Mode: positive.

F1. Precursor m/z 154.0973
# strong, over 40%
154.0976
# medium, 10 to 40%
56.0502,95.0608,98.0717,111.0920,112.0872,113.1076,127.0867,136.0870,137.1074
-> C7H12N3O+; most likely C7H11N3O as [M+H]+. No structure assigned. Estimated probability 0.71. The spectrum may be mixed. Retention time: 0.5 min. Collision energy 35.
Assigned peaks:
  56.0502 C3H6N+ loss of C4H6N2O
  95.0608 C5H7N2+ loss of C2H5NO
  98.0717 C4H8N3+ loss of C3H4O
  111.0920 C6H11N2+ loss of HNCO
  112.0872 C5H10N3+ loss of C2H2O
  127.0867 C6H11N2O+ loss of HCN
  136.0870 C7H10N3+ loss of H2O
  154.0976 C7H12N3O+ precursor

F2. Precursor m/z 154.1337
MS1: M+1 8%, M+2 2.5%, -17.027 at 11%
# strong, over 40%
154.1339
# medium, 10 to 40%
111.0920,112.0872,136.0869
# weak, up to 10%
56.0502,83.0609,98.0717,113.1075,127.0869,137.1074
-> C8H16N3+; most likely C8H15N3 as [M+H]+. No structure assigned. Estimated probability 0.81. Retention time: 0.5 min. Collision energy 35.
Assigned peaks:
  56.0502 C3H6N+ loss of C5H10N2
  83.0609 C4H7N2+ loss of C4H9N
  98.0717 C4H8N3+ loss of C4H8
  111.0920 C6H11N2+ loss of C2H5N
  112.0872 C5H10N3+ loss of C3H6
  113.1075 C6H13N2+ loss of C2H3N
  137.1074 C8H13N2+ loss of NH3
  154.1339 C8H16N3+ precursor

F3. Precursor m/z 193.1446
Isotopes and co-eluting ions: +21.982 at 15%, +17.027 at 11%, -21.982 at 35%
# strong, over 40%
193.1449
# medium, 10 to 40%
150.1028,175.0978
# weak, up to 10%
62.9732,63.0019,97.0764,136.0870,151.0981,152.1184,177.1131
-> Ion formula C10H17N4+; adduct and structure open. Another ion of the same compound would help confirm this. Estimated probability 0.95. Retention time: 0.5 min. Collision energy 35.
Assigned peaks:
  97.0764 C5H9N2+ loss of C5H8N2
  136.0870 C7H10N3+ loss of C3H7N
  150.1028 C8H12N3+ loss of C2H5N
  151.0981 C7H11N4+ loss of C3H6
  152.1184 C8H14N3+ loss of C2H3N
  193.1449 C10H17N4+ precursor

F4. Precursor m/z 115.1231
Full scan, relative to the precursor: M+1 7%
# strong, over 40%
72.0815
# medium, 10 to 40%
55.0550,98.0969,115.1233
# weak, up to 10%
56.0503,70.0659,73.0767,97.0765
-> C6H15N2+; most likely C6H14N2 as [M+H]+. No structure assigned. Estimated probability 0.73. Retention time: 0.6 min. Collision energy 35.
Assigned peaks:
  55.0550 C4H7+ loss of C2H8N2
  70.0659 C4H8N+ loss of C2H7N
  72.0815 C4H10N+ loss of C2H5N
  73.0767 C3H9N2+ loss of C3H6
  98.0969 C6H12N+ loss of NH3
  115.1233 C6H15N2+ precursor
Structure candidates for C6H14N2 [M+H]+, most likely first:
  5% 2,4,5-trimethylimidazolidine, CC1NC(C)C(C)N1
  4% 2-methyl-1,3-diazepane, CC1NCCCCN1
  4% N'-ethenylbutane-1,4-diamine, C=CNCCCCN
  3% 2-(aziridin-1-yl)-2-methylpropan-1-amine, CC(C)(CN)N1CC1
  84% other

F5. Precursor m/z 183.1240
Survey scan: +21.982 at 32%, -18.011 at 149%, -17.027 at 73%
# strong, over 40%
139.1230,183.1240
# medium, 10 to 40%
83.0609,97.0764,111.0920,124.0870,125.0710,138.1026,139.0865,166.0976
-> C8H15N4O+; most likely C8H14N4O as [M+H]+. No structure assigned. Estimated probability 0.84. Retention time: 0.6 min. Collision energy 35.
Assigned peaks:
  83.0609 C4H7N2+ loss of C4H8N2O
  97.0764 C5H9N2+ loss of C3H6N2O
  111.0920 C6H11N2+ loss of C2H4N2O
  124.0870 C6H10N3+ loss of C2H5NO
  125.0710 C6H9N2O+ loss of C2H6N2
  138.1026 C7H12N3+ loss of CH3NO
  139.0865 C7H11N2O+ loss of CH4N2
  166.0976 C8H12N3O+ loss of NH3
  183.1240 C8H15N4O+ precursor
Structure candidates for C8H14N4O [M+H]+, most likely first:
  10% CC(=O)NN(C)CCc1cnc[nH]1 (in silico)
  90% other

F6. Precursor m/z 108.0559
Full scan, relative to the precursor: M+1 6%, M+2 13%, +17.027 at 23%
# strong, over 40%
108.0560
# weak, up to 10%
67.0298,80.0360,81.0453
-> Ion formula probably C5H6N3+. Estimated probability 0.51. Retention time: 0.6 min. Collision energy 35.
Assigned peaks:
  67.0298 C3H3N2+ loss of C2H3N
  81.0453 C4H5N2+ loss of HCN
  108.0560 C5H6N3+ precursor

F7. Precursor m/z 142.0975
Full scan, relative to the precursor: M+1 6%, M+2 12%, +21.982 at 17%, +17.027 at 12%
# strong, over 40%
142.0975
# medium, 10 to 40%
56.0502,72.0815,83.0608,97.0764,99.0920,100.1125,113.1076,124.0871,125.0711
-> C6H12N3O+; most likely C6H11N3O as [M+H]+. No structure assigned. Estimated probability 0.85. Retention time: 0.6 min. Collision energy 35.
Assigned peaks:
  56.0502 C3H6N+ loss of C3H6N2O
  72.0815 C4H10N+ loss of C2H2N2O
  83.0608 C4H7N2+ loss of C2H5NO
  97.0764 C5H9N2+ loss of CH3NO
  99.0920 C5H11N2+ loss of HNCO
  124.0871 C6H10N3+ loss of H2O
  125.0711 C6H9N2O+ loss of NH3
  142.0975 C6H12N3O+ precursor
Structure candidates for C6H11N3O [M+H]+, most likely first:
  14% Histidinol, NC(CO)Cc1c[nH]cn1
  86% other

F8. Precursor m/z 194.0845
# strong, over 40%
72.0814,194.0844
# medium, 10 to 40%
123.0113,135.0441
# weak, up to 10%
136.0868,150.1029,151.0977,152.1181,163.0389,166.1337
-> Small ions: 72.0814 C4H10N+. The spectrum may be mixed. Retention time: 0.6 min. Collision energy 35.

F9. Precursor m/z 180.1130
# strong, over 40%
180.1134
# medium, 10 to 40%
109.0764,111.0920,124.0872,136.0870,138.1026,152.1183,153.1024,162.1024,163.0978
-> Ion formula C9H14N3O+; adduct and structure open. A better scan would help confirm this. Estimated probability 0.94. The spectrum may be mixed. Retention time: 0.6 min. Collision energy 35.
Assigned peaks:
  109.0764 C6H9N2+ loss of C3H5NO
  111.0920 C6H11N2+ loss of C3H3NO
  124.0872 C6H10N3+ loss of C3H4O
  136.0870 C7H10N3+ loss of C2H4O
  138.1026 C7H12N3+ loss of C2H2O
  152.1183 C8H14N3+ loss of CO
  153.1024 C8H13N2O+ loss of HCN
  162.1024 C9H12N3+ loss of H2O
  180.1134 C9H14N3O+ precursor

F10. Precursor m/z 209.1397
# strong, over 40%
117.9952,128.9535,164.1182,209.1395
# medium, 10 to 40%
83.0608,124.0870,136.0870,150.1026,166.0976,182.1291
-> Ion formula probably C10H17N4O+. Another ion of the same compound would help confirm this. Estimated probability 0.79. The spectrum may be mixed. Retention time: 0.6 min. Collision energy 35.
Assigned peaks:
  83.0608 C4H7N2+ loss of C6H10N2O
  124.0870 C6H10N3+ loss of C4H7NO
  136.0870 C7H10N3+ loss of C3H7NO
  150.1026 C8H12N3+ loss of C2H5NO
  164.1182 C9H14N3+ loss of CH3NO
  166.0976 C8H12N3O+ loss of C2H5N
  182.1291 C9H16N3O+ loss of HCN
  209.1395 C10H17N4O+ precursor

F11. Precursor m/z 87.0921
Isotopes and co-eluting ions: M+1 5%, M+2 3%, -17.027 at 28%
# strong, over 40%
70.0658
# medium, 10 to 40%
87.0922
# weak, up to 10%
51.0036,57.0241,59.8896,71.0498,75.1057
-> Losses from the precursor: NH3 to 70.0658. Small ions: 70.0658 C4H8N+. Retention time: 0.6 min. Collision energy 35.

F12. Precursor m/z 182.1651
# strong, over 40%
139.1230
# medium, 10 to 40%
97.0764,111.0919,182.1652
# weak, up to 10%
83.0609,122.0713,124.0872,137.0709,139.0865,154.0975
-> C10H20N3+; most likely C10H19N3 as [M+H]+. No structure assigned. Estimated probability 0.76. The spectrum may be mixed. Retention time: 0.6 min. Collision energy 35.
Assigned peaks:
  83.0609 C4H7N2+ loss of C6H13N
  97.0764 C5H9N2+ loss of C5H11N
  111.0919 C6H11N2+ loss of C4H9N
  124.0872 C6H10N3+ loss of C4H10
  139.1230 C8H15N2+ loss of C2H5N
  182.1652 C10H20N3+ precursor

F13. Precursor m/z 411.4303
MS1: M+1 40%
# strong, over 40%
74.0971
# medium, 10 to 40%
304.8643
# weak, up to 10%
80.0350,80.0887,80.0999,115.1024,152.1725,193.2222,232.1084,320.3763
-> Tentative formulas, best first: C26H55N2O+ 0.25. Small ions: 74.0971 C4H12N+. Retention time: 0.6 min. Collision energy 35.

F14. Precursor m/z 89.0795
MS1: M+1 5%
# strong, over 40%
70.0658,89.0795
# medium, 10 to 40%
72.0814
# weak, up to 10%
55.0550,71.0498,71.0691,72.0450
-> Unknown. Retention time: 0.6 min. Collision energy 35.

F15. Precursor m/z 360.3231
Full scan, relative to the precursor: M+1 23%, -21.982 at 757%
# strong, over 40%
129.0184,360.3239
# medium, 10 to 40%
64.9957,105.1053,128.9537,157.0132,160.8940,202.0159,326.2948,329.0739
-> Ion formula C22H43NNaO+; adduct and structure open. Another ion of the same compound would help confirm this. Retention time: 0.6 min. Collision energy 35.

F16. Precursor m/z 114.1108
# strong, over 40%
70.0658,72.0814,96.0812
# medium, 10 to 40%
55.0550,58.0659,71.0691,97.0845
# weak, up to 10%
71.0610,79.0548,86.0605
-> C6H13N2+; most likely C6H12N2 as [M+H]+. No structure assigned. The selected precursor is its M+1 isotope peak. Estimated probability 0.85. The spectrum may be mixed. Retention time: 0.6 min. Collision energy 35.

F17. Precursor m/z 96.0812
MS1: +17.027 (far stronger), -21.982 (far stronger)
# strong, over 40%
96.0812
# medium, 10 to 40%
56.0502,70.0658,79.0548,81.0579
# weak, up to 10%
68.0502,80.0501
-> C6H10N+; most likely C6H9N as [M+H]+. No structure assigned. Estimated probability 0.78. Retention time: 0.6 min. Collision energy 35.
Assigned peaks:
  56.0502 C3H6N+ loss of C3H4
  68.0502 C4H6N+ loss of C2H4
  70.0658 C4H8N+ loss of C2H2
  79.0548 C6H7+ loss of NH3
  80.0501 C5H6N+ loss of CH4
  96.0812 C6H10N+ precursor

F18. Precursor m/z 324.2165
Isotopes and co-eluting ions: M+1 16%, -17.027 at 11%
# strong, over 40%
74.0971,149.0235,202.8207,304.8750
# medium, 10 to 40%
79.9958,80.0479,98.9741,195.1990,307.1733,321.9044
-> Ion formula probably C18H30NO4+. Much of the strong signal is not assigned to this ion. Retention time: 0.7 min. Collision energy 35.

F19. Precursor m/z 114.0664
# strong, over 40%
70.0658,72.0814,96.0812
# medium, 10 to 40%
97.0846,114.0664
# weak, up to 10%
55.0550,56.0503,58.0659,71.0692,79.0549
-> C4H8N3O+; most likely C4H7N3O as [M+H]+. No structure assigned. The spectrum may be mixed. Retention time: 0.7 min. Collision energy 35.

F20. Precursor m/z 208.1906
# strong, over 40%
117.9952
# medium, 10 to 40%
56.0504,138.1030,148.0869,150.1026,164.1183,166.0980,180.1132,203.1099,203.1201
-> Not annotated. The spectrum may be mixed. Retention time: 0.7 min. Collision energy 35.

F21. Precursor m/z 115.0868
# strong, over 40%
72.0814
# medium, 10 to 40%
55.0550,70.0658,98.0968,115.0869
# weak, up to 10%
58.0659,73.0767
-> C5H11N2O+; most likely C5H10N2O as [M+H]+. No structure assigned. Estimated probability 0.83. The spectrum may be mixed. Retention time: 0.7 min. Collision energy 35.
Assigned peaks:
  55.0550 C4H7+ loss of CH4N2O
  70.0658 C4H8N+ loss of CH3NO
  72.0814 C4H10N+ loss of HNCO
  73.0767 C3H9N2+ loss of C2H2O
  115.0869 C5H11N2O+ precursor

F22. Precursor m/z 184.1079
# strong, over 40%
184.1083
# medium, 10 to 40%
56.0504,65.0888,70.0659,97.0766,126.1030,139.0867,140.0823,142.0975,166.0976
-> C8H14N3O2+; most likely C8H13N3O2 as [M+H]+. No structure assigned. Estimated probability 0.72. The spectrum may be mixed. Retention time: 0.7 min. Collision energy 35.
Assigned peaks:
  56.0504 C3H6N+ loss of C5H8N2O2
  70.0659 C4H8N+ loss of C4H6N2O2
  97.0766 C5H9N2+ loss of C3H5NO2
  126.1030 C6H12N3+ loss of C2H2O2
  139.0867 C7H11N2O+ loss of CH3NO
  140.0823 C6H10N3O+ loss of C2H4O
  142.0975 C6H12N3O+ loss of C2H2O
  166.0976 C8H12N3O+ loss of H2O
  184.1083 C8H14N3O2+ precursor

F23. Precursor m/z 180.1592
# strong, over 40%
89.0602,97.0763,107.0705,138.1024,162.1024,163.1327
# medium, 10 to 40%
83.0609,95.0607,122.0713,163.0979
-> Losses from the precursor: NH3 to 163.1327. Small ions: 163.1327 C8H19O3+, 107.0705 C4H11O3+. The spectrum may be mixed. Retention time: 0.7 min. Collision energy 35.

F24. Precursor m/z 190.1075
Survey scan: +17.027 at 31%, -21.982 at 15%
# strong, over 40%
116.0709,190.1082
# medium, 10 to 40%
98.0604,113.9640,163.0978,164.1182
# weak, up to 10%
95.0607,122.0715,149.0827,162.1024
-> Ion formula probably C8H16NO4+. Estimated probability 0.85. Retention time: 0.7 min. Collision energy 35.
Assigned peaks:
  98.0604 C5H8NO+ loss of C3H8O3
  116.0709 C5H10NO2+ loss of C3H6O2
  163.0978 C7H15O4+ loss of HCN
  190.1082 C8H16NO4+ precursor

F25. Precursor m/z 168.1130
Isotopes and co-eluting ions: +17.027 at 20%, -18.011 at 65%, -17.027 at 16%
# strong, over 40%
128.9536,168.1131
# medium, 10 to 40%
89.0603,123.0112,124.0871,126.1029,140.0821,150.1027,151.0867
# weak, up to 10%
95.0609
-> C8H14N3O+; most likely C8H13N3O as [M+H]+. No structure assigned. Retention time: 0.7 min. Collision energy 35.

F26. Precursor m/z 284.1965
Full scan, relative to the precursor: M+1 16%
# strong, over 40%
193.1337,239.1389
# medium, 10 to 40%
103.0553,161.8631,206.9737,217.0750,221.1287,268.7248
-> Ion formula probably C14H26N3O3+. Estimated probability 0.86. Retention time: 0.8 min. Collision energy 35.
Assigned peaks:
  103.0553 C8H7+ loss of C6H19N3O3
  193.1337 C11H17N2O+ loss of C3H9NO2
  221.1287 C12H17N2O2+ loss of C2H9NO
  239.1389 C12H19N2O3+ loss of C2H7N

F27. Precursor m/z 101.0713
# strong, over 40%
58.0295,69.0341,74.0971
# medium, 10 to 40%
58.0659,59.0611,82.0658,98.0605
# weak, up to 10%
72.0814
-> Ion formula probably C4H9N2O+. The spectrum may be mixed. Retention time: 0.8 min. Collision energy 35.

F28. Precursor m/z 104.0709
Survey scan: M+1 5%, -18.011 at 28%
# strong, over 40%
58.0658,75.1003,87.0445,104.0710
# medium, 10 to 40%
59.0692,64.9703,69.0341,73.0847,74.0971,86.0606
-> C4H10NO2+; most likely C4H9NO2 as [M+H]+. No structure assigned. Estimated probability 0.98. Retention time: 0.8 min. Collision energy 35.
Assigned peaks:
  58.0658 C3H8N+ loss of CH2O2
  69.0341 C4H5O+ loss of H2O + NH3
  86.0606 C4H8NO+ loss of H2O
  87.0445 C4H7O2+ loss of NH3
  104.0710 C4H10NO2+ precursor
Structure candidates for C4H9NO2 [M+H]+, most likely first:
  39% 3-aminoisobutanoic acid, CC(CN)C(=O)O
  8% gamma-Aminobutyric acid, NCCCC(=O)O
  53% other

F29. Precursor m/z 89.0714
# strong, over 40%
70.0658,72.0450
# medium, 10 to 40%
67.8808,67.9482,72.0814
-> C3H9N2O+; most likely C3H8N2O as [M+H]+. No structure assigned. The spectrum may be mixed. Retention time: 0.8 min. Collision energy 35.

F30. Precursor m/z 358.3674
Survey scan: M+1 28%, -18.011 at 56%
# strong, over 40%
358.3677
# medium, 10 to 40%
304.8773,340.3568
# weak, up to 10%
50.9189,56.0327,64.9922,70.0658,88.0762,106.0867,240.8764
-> Ion formula probably C22H48NO2+. Retention time: 0.8 min. Collision energy 35.

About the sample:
Organism: Bacteroides fragilis
Instrument: Thermo Q-Exactive HF
Time: 24 h
Material: microbial cells
Treatment: 13C-labelled inulin tracer
Method: HILIC-HRMS
Strain: ATCC 25285
Sample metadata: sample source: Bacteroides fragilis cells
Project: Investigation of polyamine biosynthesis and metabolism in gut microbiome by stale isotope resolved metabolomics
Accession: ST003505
